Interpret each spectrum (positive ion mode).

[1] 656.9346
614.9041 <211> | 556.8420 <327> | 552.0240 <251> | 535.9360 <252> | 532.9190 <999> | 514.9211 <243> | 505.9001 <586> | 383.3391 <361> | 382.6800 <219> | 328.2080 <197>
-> Likely inorganic or metal-containing ion. Observed at 37.7 min.

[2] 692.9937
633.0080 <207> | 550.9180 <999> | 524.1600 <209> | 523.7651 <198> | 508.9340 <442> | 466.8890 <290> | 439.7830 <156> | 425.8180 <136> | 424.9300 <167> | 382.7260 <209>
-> Likely inorganic or metal-containing ion. Observed at 37.7 min.

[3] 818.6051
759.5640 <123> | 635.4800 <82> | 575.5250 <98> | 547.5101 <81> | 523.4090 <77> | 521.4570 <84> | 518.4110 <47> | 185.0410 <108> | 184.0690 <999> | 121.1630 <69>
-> Ion formula probably C48H85NO7P+. Observed at 37.7 min.

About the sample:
Source: Homo sapiens
Acquired on: Orbitrap Eclipse
Sample: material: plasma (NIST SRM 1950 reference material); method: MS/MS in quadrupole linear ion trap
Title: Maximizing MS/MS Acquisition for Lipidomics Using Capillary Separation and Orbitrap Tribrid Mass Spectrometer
Keywords: lipidomics, nanoLC, tribrid instrument
